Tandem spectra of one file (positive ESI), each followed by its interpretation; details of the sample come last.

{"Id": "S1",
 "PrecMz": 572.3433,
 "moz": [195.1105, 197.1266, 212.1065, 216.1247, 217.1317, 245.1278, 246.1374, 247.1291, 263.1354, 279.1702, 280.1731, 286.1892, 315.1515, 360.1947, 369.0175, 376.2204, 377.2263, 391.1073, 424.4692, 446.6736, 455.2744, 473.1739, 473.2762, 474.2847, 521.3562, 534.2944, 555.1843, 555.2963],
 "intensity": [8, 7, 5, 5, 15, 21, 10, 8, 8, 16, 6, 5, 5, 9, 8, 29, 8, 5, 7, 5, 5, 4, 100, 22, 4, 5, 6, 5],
 "ann": ["", "", "C14H14NO+", "C11H14N5+", "", "C14H17N2O2+", "", "C10H19N2O5+", "C9H19N4O5+", "C15H23N2O3+", "", "", "", "", "", "C15H30N5O6+", "", "", "", "", "", "", "C25H37N4O5+ loss of C5H9NO", "", "", "", "", ""]}
Assignment: Ion formula probably C30H46N5O6+. (p = 0.75). Retention time: 3.9 min.

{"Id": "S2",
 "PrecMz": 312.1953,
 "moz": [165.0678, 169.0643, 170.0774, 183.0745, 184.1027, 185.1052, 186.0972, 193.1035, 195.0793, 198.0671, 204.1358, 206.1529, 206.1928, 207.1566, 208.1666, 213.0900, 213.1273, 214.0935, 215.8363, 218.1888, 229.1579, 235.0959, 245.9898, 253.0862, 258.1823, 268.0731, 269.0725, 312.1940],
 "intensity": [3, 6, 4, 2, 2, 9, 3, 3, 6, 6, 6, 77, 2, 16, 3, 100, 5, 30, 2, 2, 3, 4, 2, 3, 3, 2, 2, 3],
 "ann": ["", "C12H9O+", "", "", "", "", "", "", "C14H11O+", "", "", "C13H20NO+", "", "", "", "C14H13O2+ loss of C6H13N", "C15H17O+ loss of C5H9NO", "", "", "", "", "", "", "", "", "", "", "C20H26NO2+ precursor"]}
Assignment: Ion formula probably C20H26NO2+. This scan alone may not settle the call. (p = 0.83). Retention time: 3.9 min.
Structure candidates for C20H25NO2 [M+H]+, most likely first: Ketorfanol, O=C1CCC2C3Cc4cccc(O)c4C2(CCN3CC2CC2)C1, p=14% | none of these, p=86%

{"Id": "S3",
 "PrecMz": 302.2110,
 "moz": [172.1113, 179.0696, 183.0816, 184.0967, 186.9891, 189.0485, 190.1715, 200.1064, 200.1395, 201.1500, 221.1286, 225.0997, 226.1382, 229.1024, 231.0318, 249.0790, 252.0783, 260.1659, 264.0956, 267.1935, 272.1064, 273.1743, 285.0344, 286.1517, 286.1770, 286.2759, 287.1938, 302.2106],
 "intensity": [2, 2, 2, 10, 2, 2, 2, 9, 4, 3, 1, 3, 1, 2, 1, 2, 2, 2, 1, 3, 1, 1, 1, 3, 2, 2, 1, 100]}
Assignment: Ion formula probably C19H28NO2+. Retention time: 3.9 min.

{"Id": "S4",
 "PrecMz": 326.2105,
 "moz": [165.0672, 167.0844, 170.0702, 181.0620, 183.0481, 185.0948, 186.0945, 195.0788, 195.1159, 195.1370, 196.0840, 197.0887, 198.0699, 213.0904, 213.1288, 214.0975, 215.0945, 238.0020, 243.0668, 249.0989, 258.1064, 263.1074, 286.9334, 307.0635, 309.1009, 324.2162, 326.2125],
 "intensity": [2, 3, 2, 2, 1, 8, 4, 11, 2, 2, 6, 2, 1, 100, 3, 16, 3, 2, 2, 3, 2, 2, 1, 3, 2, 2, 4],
 "ann": ["", "", "", "", "", "", "", "", "", "", "", "", "", "C14H13O2+", "", "", "", "", "", "", "", "", "", "", "", "", "C21H28NO2+ precursor"]}
Assignment: Ion formula probably C21H28NO2+. This scan alone may not settle the call. (p = 0.85). Retention time: 4.0 min.

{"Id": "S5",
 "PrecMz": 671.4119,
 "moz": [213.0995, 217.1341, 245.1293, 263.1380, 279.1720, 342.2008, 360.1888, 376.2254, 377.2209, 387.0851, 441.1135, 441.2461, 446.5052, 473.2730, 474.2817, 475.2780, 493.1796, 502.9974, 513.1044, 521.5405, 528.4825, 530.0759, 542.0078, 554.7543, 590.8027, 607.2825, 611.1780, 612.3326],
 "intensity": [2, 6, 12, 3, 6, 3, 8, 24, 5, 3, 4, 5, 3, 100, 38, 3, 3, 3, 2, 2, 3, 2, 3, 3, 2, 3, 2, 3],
 "ann": ["", "C13H17N2O+", "C14H17N2O2+", "", "", "", "", "", "C24H29N2O2+", "", "", "C19H33N6O6+", "", "C20H37N6O7+", "C25H38N4O5+•", "", "", "", "", "", "", "", "", "", "", "", "", ""]}
Assignment: [M+H]+ of C35H54N6O7; a weak lead is CC(C)CC(NC(=O)C(Cc1ccccc1)NC(=O)C1CCCN1C(=O)C1CCCN1C(=O)C(NC(=O)C(N)C(C)C)C(C)C)C(=O)O or something close to it. Likely class: Polypeptides. (p = 0.54). Retention time: 4.1 min.
Structure candidates for C35H54N6O7 [M+H]+, most likely first: CC(C)CC(NC(=O)C(Cc1ccccc1)NC(=O)C1CCCN1C(=O)C1CCCN1C(=O)C(NC(=O)C(N)C(C)C)C(C)C)C(=O)O, p=54% | CCC(C)C(NC(=O)C(Cc1ccccc1)NC(=O)C1CCCN1C(=O)C1CCCN1C(=O)C(NC(=O)C(N)C(C)C)C(C)C)C(=O)O (in silico), p=5% | none of these, p=41%

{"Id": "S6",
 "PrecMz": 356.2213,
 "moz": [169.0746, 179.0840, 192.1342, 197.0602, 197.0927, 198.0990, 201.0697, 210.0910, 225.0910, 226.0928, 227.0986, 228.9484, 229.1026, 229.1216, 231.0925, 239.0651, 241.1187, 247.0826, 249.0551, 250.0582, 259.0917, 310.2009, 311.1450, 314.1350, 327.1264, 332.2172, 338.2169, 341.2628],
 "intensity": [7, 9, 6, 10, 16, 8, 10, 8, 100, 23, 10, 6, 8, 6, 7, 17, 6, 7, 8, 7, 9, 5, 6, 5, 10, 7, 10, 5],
 "ann": ["", "", "", "C13H9O2+", "", "", "", "C14H12NO+", "C15H13O2+", "", "", "", "", "C15H17O2+", "", "", "", "", "", "", "", "", "", "", "", "", "", ""]}
Assignment: Ion formula probably C22H30NO3+. (p = 0.84). Retention time: 4.1 min.

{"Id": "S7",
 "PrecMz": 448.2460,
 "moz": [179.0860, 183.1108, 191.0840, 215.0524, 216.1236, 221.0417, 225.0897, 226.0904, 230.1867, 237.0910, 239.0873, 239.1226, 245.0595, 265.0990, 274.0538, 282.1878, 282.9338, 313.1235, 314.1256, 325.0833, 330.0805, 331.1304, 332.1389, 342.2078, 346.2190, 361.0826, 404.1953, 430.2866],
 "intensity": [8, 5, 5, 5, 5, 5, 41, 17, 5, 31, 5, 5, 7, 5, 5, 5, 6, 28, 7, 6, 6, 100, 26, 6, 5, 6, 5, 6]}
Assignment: Ion formula probably C28H34NO4+. This scan alone may not settle the call. Retention time: 4.1 min.

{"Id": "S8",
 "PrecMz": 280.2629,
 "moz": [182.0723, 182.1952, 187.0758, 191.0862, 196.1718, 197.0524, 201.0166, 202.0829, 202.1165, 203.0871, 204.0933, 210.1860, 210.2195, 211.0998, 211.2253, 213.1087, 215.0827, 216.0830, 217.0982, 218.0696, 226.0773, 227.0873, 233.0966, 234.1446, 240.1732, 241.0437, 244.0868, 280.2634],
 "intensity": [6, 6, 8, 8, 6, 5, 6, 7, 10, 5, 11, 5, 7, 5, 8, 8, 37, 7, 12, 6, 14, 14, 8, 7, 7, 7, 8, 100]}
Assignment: Ion formula probably C18H34NO+. Retention time: 4.3 min.

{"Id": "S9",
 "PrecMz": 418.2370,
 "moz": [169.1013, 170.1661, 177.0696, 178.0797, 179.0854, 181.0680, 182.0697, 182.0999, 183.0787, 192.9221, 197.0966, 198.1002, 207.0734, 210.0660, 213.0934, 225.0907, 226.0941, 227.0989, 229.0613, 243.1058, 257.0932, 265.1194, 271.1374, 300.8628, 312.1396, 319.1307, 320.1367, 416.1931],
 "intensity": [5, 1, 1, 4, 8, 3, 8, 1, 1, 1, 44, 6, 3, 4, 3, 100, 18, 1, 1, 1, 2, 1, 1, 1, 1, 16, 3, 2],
 "ann": ["C13H13+", "", "", "", "C14H11+", "", "", "", "", "", "C14H13O+", "", "", "", "", "C15H13O2+", "", "", "", "", "", "", "", "", "", "", "", ""]}
Assignment: Composition C27H32NO3+; not identified further. This scan alone may not settle the call. (p = 0.92). Retention time: 4.4 min.

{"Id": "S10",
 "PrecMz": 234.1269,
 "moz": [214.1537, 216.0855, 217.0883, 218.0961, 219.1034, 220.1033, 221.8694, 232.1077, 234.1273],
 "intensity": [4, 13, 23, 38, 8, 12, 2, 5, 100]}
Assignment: Composition C17H16N+; not identified further. Retention time: 4.4 min.

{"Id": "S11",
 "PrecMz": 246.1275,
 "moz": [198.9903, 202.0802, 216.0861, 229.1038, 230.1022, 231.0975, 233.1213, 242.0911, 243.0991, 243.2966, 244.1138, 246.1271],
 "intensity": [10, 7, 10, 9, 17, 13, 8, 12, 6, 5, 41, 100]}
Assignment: Ion formula probably C18H16N+. This scan alone may not settle the call. Retention time: 4.4 min.

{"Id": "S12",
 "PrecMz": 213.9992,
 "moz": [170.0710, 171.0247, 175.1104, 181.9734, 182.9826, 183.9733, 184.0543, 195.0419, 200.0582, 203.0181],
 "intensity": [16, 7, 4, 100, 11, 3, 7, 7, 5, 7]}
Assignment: Likely inorganic or metal-containing ion. This scan alone may not settle the call. (p = 0.78). Retention time: 4.5 min.

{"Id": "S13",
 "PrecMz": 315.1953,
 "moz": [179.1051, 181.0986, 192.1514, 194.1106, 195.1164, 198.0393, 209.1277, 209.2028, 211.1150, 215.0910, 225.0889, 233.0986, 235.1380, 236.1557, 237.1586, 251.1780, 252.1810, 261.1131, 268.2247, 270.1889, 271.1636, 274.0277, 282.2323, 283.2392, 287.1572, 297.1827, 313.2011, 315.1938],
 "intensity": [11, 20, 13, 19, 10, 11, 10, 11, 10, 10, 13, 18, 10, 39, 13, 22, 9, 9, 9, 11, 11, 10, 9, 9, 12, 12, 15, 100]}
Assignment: Composition C20H27O3+; not identified further. Retention time: 4.7 min.

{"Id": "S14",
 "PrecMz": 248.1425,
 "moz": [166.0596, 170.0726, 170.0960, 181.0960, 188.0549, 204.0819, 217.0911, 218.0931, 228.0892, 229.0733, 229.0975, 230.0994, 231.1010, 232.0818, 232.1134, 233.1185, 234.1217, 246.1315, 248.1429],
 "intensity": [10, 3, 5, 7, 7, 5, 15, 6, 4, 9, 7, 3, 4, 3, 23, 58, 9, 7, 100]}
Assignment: Ion formula probably C18H18N+. Retention time: 4.8 min.

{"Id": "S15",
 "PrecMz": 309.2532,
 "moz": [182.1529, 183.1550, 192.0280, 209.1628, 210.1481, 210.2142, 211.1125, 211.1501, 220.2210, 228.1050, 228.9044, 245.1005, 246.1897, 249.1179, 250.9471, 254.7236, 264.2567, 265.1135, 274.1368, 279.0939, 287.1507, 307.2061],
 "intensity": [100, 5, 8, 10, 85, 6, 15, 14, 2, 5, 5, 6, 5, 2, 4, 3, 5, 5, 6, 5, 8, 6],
 "ann": ["C11H20NO+", "", "", "", "C12H20NO2+ loss of C6H13N", "", "", "", "", "", "", "", "", "", "", "", "", "", "", "", "", ""]}
Assignment: C18H33N2O2+; most likely C18H32N2O2 as [M+H]+. No structure assigned. This scan alone may not settle the call. (p = 0.83). Retention time: 4.8 min.

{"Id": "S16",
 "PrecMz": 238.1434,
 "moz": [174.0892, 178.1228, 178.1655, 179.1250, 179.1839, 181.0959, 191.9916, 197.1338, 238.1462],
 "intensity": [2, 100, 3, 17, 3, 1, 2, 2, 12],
 "ann": ["", "C11H16NO+ loss of C2H4O2", "", "", "", "", "", "", "C13H20NO3+ precursor"]}
Assignment: C13H20NO3+; most likely C13H19NO3 as [M+H]+. No structure assigned. This scan alone may not settle the call. (p = 0.83). Retention time: 4.9 min.

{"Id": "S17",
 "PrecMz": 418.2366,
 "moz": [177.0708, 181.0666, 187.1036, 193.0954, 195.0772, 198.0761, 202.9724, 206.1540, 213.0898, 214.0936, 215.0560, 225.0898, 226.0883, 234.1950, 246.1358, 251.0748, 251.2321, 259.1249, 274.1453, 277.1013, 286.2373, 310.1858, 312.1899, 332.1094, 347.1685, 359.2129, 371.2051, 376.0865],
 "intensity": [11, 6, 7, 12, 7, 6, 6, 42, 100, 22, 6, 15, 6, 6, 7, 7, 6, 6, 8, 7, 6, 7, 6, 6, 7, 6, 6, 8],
 "ann": ["", "", "", "", "", "", "", "C13H20NO+", "C14H13O2+", "", "", "C15H13O2+", "", "", "", "", "", "", "", "", "", "", "", "", "", "", "", ""]}
Assignment: Ion formula probably C27H32NO3+. (p = 0.57). Retention time: 4.9 min.
Structure candidates for C27H31NO3 [M+H]+, most likely first: COc1ccccc1C(CC(=O)NCCc1ccccc1)c1ccc(OC(C)C)cc1, p=13% | Asocainol, COc1ccc2c(c1)-c1c(ccc(OC)c1O)CC(CCc1ccccc1)N(C)CC2, p=3% | none of these, p=84%

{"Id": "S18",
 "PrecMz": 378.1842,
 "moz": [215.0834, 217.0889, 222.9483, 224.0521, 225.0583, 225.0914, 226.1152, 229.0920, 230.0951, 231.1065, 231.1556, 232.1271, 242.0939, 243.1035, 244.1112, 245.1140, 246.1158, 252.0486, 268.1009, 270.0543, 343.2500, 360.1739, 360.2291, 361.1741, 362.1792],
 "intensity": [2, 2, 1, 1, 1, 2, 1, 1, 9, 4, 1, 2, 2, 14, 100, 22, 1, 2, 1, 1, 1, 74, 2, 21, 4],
 "ann": ["", "", "", "", "", "", "", "", "C17H12N+", "", "", "", "", "C18H13N+•", "C18H14N+", "", "", "", "", "", "", "C27H22N+ loss of H2O", "", "", ""]}
Assignment: C27H24NO+; most likely C27H23NO as [M+H]+. No structure assigned. (p = 0.73). Retention time: 5.0 min.

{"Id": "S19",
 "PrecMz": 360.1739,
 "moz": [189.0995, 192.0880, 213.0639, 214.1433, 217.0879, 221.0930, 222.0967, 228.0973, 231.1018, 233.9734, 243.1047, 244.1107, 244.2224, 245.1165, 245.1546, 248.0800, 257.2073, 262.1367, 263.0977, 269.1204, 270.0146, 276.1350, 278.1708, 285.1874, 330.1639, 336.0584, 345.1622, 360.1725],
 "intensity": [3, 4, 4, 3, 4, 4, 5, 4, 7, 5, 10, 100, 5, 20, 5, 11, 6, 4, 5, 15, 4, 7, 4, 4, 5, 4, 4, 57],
 "ann": ["", "", "", "", "", "", "", "", "", "", "C18H13N+•", "C18H14N+", "", "", "", "", "", "", "", "C20H15N+•", "", "", "", "", "", "", "", "C27H22N+ precursor"]}
Assignment: Ion formula probably C27H22N+. Another ion of the same compound would help confirm this. (p = 0.76). Retention time: 5.0 min.

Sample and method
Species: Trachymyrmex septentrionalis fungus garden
Instrument: maXis
Extract: dichloromethane/methanol
Material: fungus garden
Method: C18 reversed phase, ESI, maXis Q-TOF
Project: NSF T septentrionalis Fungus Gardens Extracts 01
